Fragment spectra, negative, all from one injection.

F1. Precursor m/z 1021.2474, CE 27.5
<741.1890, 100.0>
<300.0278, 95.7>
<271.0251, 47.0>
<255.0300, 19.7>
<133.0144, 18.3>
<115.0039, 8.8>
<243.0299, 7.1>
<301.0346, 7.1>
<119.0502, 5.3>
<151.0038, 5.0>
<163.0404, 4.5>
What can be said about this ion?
C45H49O27-; most likely C45H50O27 as [M-H]-. No structure assigned. Class: Flavonoids. (p = 0.86).
Peak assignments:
m/z 741.1890 C32H37O20-
m/z 301.0346 C15H9O7-
m/z 300.0278 C15H8O7-•
m/z 243.0299 C13H7O5-
m/z 163.0404 C9H7O3-
m/z 133.0144 C4H5O5-
m/z 119.0502 C8H7O-
m/z 115.0039 C4H3O4-

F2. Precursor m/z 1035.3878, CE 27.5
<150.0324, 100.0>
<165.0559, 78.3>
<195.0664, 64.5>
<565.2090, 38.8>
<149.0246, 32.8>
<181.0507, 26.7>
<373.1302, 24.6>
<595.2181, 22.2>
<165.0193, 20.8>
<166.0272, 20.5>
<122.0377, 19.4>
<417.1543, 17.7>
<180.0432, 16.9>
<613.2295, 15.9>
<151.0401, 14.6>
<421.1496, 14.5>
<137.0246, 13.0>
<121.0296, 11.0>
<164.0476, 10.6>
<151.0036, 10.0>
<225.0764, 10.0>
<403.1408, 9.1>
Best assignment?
C53H63O21-; most likely C52H62O19 as [M+HCOO]-. No structure assigned. (p = 0.79).
Peak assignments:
m/z 613.2295 C32H37O12-
m/z 595.2181 C32H35O11-
m/z 421.1496 C21H25O9-
m/z 403.1408 C21H23O8-
m/z 373.1302 C20H21O7-
m/z 225.0764 C11H13O5-
m/z 195.0664 C10H11O4-
m/z 181.0507 C9H9O4-
m/z 180.0432 C9H8O4-•
m/z 166.0272 C8H6O4-•
m/z 165.0559 C9H9O3-
m/z 165.0193 C8H5O4-
m/z 164.0476 C9H8O3-•
m/z 151.0401 C8H7O3-
m/z 150.0324 C8H6O3-•
m/z 149.0246 C8H5O3-
m/z 137.0246 C7H5O3-
m/z 122.0377 C7H6O2-•
m/z 121.0296 C7H5O2-

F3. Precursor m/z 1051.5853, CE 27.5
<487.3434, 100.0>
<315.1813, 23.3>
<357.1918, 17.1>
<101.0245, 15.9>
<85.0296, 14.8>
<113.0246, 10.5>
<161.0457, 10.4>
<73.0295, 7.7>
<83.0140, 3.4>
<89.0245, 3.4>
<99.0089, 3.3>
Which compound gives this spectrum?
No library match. Formula: undetermined. Small ions: 113.0246 C5H5O3-, 101.0245 C4H5O3-, 85.0296 C4H5O2-, 73.0295 C3H5O2-.

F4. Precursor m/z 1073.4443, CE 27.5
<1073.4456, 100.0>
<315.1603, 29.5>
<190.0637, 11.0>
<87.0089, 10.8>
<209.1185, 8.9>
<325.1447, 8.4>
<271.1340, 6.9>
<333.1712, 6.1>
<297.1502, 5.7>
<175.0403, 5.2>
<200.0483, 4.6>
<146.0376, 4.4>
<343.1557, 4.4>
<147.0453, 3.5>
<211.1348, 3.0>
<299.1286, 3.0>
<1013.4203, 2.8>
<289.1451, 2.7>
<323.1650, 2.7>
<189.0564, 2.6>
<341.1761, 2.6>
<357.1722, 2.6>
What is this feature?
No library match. Formula: undetermined. Small ions: 87.0089 C3H3O3-.

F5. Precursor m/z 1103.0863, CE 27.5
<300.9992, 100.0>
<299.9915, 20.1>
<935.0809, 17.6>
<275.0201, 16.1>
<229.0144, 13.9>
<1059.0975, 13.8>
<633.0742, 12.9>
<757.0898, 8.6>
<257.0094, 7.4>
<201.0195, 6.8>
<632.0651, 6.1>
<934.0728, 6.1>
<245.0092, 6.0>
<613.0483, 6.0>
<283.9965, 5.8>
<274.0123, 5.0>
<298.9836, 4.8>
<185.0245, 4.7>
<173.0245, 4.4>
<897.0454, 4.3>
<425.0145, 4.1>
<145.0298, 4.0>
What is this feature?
Tentatively O=C(OC1OC2COC(=O)c3cc(O)c(O)c(O)c3-c3c(cc(O)c(O)c3O)C(=O)OC2C2OC(=O)c3cc(O)c(O)c(O)c3-c3c(cc(O)c(O)c3O)C(=O)OC12)c1cc(O)c(O)c(Oc2c(C(=O)O)cc(O)c(O)c2O)c1 or a related isomer (C48H32O31, [M-H]-). Class: Tannins. (p = 0.52).
Peak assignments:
m/z 1059.0975 C47H31O29- loss of CO2
m/z 935.0809 C41H27O26-
m/z 897.0454 C41H21O24-
m/z 613.0483 C27H17O17-
m/z 275.0201 C13H7O7-
m/z 145.0298 C9H5O2-

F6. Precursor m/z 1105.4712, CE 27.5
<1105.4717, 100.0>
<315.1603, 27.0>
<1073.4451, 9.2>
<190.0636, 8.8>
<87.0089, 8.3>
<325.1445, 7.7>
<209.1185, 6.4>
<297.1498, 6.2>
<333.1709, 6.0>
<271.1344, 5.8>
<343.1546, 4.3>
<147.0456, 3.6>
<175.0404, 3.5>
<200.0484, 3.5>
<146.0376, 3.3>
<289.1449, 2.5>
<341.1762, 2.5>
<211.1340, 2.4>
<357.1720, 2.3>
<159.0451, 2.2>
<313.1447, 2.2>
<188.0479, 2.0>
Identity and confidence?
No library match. Formula: undetermined. Losses from the precursor: CH4O to 1073.4451. Small ions: 87.0089 C3H3O3-.

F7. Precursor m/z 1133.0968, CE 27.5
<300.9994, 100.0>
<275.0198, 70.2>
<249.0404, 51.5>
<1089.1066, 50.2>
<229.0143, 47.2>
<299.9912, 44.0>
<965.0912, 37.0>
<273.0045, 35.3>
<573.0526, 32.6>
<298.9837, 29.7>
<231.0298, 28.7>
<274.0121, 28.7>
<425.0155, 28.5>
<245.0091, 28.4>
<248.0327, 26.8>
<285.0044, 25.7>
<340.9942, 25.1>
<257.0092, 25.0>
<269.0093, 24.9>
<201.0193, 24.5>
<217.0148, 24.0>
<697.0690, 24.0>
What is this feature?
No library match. Formula: undetermined. Losses from the precursor: CO2 to 1089.1066.

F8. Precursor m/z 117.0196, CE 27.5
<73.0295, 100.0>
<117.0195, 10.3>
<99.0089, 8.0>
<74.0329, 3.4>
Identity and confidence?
Likely Succinic acid, O=C(O)CCC(=O)O (C4H6O4, [M-H]-). (p = 0.73).
Candidates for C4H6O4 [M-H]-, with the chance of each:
0.73 Succinic acid, O=C(O)CCC(=O)O
0.27 other
Peak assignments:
m/z 117.0195 C4H5O4- (precursor)
m/z 99.0089 C4H3O3- loss of H2O
m/z 73.0295 C3H5O2- loss of CO2

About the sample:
Organism listed for the study: Stachyurus yunnanensis
Acquired on: Q Exactive
Data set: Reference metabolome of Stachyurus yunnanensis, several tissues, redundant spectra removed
